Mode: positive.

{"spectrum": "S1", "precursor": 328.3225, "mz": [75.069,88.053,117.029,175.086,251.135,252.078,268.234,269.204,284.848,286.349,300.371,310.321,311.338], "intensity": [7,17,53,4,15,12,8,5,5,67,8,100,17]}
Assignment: Tentative composition C20H42NO2+. Some main peaks are unassigned, so the spectrum may be mixed. RT = 12.7 min

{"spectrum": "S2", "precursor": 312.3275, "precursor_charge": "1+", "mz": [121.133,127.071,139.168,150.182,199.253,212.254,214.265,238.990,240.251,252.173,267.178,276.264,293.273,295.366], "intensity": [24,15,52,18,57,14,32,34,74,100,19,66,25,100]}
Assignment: Tentative composition C20H42NO+. This scan alone may not settle the call. Some main peaks are unassigned, so the spectrum may be mixed. RT = 12.5 min

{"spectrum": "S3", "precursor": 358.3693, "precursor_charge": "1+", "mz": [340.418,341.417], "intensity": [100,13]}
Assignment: Ion formula C22H48NO2+; adduct and structure open. Some main peaks are unassigned, so the spectrum may be mixed. RT = 13.5 min

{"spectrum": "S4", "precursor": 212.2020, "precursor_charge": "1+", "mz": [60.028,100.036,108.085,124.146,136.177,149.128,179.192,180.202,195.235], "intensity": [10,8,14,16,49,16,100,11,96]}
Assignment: Tentative composition C13H26NO+. Some main peaks are unassigned, so the spectrum may be mixed. RT = 12.8 min

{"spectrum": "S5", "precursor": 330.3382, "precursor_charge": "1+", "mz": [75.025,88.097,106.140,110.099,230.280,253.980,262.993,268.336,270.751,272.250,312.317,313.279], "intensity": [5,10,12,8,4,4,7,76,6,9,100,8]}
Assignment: Tentative composition C20H44NO2+. This scan alone may not settle the call. Some main peaks are unassigned, so the spectrum may be mixed. RT = 12.3 min

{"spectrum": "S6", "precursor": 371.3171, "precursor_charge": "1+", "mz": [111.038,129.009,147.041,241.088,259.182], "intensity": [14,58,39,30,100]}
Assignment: Ion formula C22H43O4+; adduct and structure open. This scan alone may not settle the call. Some main peaks are unassigned, so the spectrum may be mixed. RT = 12.1 min

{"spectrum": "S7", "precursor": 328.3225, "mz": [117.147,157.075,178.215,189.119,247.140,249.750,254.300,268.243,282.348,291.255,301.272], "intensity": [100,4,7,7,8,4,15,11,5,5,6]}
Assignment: Tentative composition C20H42NO2+. Some main peaks are unassigned, so the spectrum may be mixed. RT = 13.5 min

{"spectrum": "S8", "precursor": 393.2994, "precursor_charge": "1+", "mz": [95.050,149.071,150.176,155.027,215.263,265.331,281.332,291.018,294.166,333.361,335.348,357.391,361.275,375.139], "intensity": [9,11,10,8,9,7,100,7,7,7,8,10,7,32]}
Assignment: Ion formula C22H42NaO4+; adduct and structure open. Another ion of the same compound would help confirm this. Some main peaks are unassigned, so the spectrum may be mixed. RT = 12.2 min

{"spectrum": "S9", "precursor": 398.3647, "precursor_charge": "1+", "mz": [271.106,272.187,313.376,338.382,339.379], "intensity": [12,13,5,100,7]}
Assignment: Tentative composition C24H48NO3+. This scan alone may not settle the call. Some main peaks are unassigned, so the spectrum may be mixed. RT = 13.5 min

{"spectrum": "S10", "precursor": 546.4028, "precursor_charge": "1+", "mz": [121.065,133.087,147.081,149.097,165.091,177.114,209.117,247.207,273.223,291.233,324.008,400.962,403.237,424.492], "intensity": [32,100,8,10,42,25,21,42,10,73,6,8,17,6], "annotation": ["C8H9O+","","C10H11O+","C10H13O+","C10H13O2+","","C12H17O3+","C17H27O+","C19H29O+","C19H31O2+","","","",""]}
Assignment: Tentatively CCCCCCCCCc1ccc(OCCOCCOCCOCCOCCOCCOCCO)cc1 or a related isomer (C29H52O8, [M+NH4]+). Estimated probability 0.51. RT = 12.7 min.
Ranked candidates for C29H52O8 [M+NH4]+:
CCCCCCCCCc1ccc(OCCOCCOCCOCCOCCOCCOCCO)cc1, p=21%
CCCCCCC(C)(C)c1ccc(OCCOCCOCCOCCOCCOCCOCCO)cc1, p=17%
not listed, p=62%

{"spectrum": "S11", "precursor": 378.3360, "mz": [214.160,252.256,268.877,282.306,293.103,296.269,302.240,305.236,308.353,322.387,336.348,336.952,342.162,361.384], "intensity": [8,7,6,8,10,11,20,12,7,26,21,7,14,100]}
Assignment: Tentative composition C22H45NNaO2+. Another ion of the same compound would help confirm this. Some main peaks are unassigned, so the spectrum may be mixed. RT = 12.8 min

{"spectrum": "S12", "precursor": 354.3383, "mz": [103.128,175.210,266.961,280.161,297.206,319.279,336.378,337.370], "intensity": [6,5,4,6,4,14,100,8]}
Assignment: Tentative composition C22H44NO2+. Some main peaks are unassigned, so the spectrum may be mixed. RT = 12.9 min

{"spectrum": "S13", "precursor": 546.4027, "precursor_charge": "1+", "mz": [121.065,128.955,131.072,133.087,147.081,165.091,165.133,177.113,209.118,247.207,291.233,403.232,483.151,491.276], "intensity": [27,9,6,100,12,48,6,28,26,43,71,18,9,6], "annotation": ["C8H9O+","","","","C10H11O+","C10H13O2+","","","C12H17O3+","C17H27O+","C19H31O2+","","",""]}
Assignment: Tentatively CCCCCCCCCc1ccc(OCCOCCOCCOCCOCCOCCOCCO)cc1 or a related isomer (C29H52O8, [M+NH4]+). Estimated probability 0.51. RT = 13.5 min.
Ranked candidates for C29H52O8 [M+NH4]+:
CCCCCCCCCc1ccc(OCCOCCOCCOCCOCCOCCOCCO)cc1, p=21%
CCCCCCC(C)(C)c1ccc(OCCOCCOCCOCCOCCOCCOCCO)cc1, p=17%
not listed, p=62%

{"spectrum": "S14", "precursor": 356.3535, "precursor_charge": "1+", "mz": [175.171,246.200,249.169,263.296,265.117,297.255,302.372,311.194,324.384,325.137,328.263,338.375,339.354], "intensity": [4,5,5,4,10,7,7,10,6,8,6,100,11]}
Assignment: Ion formula C22H46NO2+; adduct and structure open. Some main peaks are unassigned, so the spectrum may be mixed. RT = 13.3 min

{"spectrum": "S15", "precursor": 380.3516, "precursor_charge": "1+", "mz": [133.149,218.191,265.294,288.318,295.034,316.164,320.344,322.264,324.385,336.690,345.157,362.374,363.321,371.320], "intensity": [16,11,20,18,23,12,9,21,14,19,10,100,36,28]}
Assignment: Tentative composition C22H47NNaO2+. Another ion of the same compound would help confirm this. Some main peaks are unassigned, so the spectrum may be mixed. RT = 12.3 min

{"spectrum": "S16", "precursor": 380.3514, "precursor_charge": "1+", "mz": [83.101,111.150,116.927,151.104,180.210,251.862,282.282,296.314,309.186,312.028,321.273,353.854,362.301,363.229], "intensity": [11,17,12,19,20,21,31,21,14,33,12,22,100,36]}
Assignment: Tentative composition C22H47NNaO2+. Another ion of the same compound would help confirm this. Some main peaks are unassigned, so the spectrum may be mixed. RT = 12.6 min

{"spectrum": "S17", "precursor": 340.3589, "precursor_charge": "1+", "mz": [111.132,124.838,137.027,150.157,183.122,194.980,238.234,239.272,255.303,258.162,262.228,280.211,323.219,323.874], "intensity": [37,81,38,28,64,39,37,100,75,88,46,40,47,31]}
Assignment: Tentative composition C22H46NO+. This scan alone may not settle the call. Some main peaks are unassigned, so the spectrum may be mixed. RT = 12.6 min

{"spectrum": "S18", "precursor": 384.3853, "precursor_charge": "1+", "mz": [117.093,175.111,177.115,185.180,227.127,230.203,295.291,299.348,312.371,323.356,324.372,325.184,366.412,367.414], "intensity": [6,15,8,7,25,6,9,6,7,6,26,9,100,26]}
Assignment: Tentative composition C24H50NO2+. Some main peaks are unassigned, so the spectrum may be mixed. RT = 12.7 min

{"spectrum": "S19", "precursor": 590.4291, "precursor_charge": "1+", "mz": [121.066,133.087,147.082,165.092,177.113,247.207,291.233,332.815,334.264,362.108,422.485,428.950,450.415,553.612], "intensity": [20,100,13,37,28,39,68,6,6,6,6,6,6,6], "annotation": ["C8H9O+","","C10H11O+","C10H13O2+","","C17H27O+","C19H31O2+","","","","","","",""]}
Assignment: Tentatively CCCCCCCCCc1ccc(OCCOCCOCCOCCOCCOCCOCCOCCO)cc1 or a related isomer (C31H56O9, [M+NH4]+). Estimated probability 0.52. RT = 12.7 min.
Ranked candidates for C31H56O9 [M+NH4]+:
CCCCCCCCCc1ccc(OCCOCCOCCOCCOCCOCCOCCOCCO)cc1, p=33%
CCC(C)CCC(CC)c1ccc(OCCOCCOCCOCCOCCOCCOCCOCCO)cc1, p=4%
CCCCCCC(C)(C)c1ccc(OCCOCCOCCOCCOCCOCCOCCOCCO)cc1, p=4%
CCCCC(CCCC)c1ccc(OCCOCCOCCOCCOCCOCCOCCOCCO)cc1, p=3%
not listed, p=56%

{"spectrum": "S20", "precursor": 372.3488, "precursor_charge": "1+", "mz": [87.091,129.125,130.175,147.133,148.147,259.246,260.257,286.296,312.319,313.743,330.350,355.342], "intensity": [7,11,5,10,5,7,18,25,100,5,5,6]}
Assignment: Ion formula C22H46NO3+; adduct and structure open. This scan alone may not settle the call. Some main peaks are unassigned, so the spectrum may be mixed. RT = 12.6 min

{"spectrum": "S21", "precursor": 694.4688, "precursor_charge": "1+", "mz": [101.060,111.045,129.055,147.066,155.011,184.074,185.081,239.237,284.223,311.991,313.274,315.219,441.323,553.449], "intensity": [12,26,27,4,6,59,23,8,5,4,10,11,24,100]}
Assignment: Neutral losses: C2H8NO4P to 553.449. Formula candidates: C35H69NO10P+, score 0.76. Under C35H69NO10P+: main product ions: 553.449 C33H61O6+, 441.323 C25H45O6+, 315.219 C17H31O5+, 313.274 C19H37O3+, 284.223 C16H30NO3+, 239.237 C16H31O+, 185.081 C9H13O4+, 184.074 C5H15NO4P+, 155.011 C3H8O5P+, 147.066 C6H11O4+, 129.055 C6H9O3+, 111.045 C6H7O2+, 101.060 C5H9O2+. RT = 13.5 min

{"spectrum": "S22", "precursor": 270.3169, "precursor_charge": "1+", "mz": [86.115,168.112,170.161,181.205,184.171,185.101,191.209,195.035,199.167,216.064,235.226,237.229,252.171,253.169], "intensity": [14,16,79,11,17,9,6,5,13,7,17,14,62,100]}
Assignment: Tentative composition C18H40N+. Some main peaks are unassigned, so the spectrum may be mixed. RT = 12.4 min

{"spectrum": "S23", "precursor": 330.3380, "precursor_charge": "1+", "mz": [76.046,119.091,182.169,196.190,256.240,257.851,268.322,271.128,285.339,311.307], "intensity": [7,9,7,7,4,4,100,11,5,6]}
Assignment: Tentative composition C20H44NO2+. RT = 13.0 min

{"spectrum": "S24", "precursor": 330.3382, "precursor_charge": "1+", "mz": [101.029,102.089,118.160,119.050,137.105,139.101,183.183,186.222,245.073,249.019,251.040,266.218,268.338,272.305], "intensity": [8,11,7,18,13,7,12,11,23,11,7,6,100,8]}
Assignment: Tentative composition C20H44NO2+. Some main peaks are unassigned, so the spectrum may be mixed. RT = 13.4 min

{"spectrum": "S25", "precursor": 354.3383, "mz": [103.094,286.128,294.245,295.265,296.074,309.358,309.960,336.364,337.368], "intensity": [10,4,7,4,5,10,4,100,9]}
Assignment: Ion formula C22H44NO2+; adduct and structure open. This scan alone may not settle the call. Some main peaks are unassigned, so the spectrum may be mixed. RT = 12.1 min

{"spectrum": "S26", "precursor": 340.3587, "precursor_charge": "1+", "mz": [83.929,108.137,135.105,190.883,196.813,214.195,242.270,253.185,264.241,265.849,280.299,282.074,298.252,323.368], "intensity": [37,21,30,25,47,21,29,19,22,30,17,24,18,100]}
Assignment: Tentative composition C22H46NO+. This scan alone may not settle the call. Some main peaks are unassigned, so the spectrum may be mixed. RT = 12.2 min

{"spectrum": "S27", "precursor": 722.5354, "precursor_charge": "1+", "mz": [184.019,468.344,478.343,496.340,704.577,705.499], "intensity": [41,5,47,100,8,23], "annotation": ["","","","C24H51NO7P+","",""]}
Assignment: Likely the lipid PS O-32:0 (C38H76NO9P, [M+H]+). This scan alone may not settle the call. Estimated probability 0.78. RT = 13.2 min

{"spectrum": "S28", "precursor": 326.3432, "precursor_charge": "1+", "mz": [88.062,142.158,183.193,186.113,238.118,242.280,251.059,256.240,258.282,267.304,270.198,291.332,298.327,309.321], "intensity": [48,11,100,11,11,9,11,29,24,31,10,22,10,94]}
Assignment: Tentative composition C21H44NO+. This scan alone may not settle the call. Some main peaks are unassigned, so the spectrum may be mixed. RT = 12.5 min

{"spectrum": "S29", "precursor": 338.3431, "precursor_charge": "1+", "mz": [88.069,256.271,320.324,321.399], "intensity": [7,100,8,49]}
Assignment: Tentative composition C22H44NO+. This scan alone may not settle the call. Some main peaks are unassigned, so the spectrum may be mixed. RT = 12.6 min

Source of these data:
Organism: Homo sapiens
Instrument: LTQ Orbitrap Velos
Study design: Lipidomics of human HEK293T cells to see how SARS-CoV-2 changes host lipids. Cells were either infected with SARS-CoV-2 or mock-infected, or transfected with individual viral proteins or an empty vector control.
Strain: HEK293T
Treatment: viral protein NSP13 plasmid
Time: 48 h
Material: cells
Dataset: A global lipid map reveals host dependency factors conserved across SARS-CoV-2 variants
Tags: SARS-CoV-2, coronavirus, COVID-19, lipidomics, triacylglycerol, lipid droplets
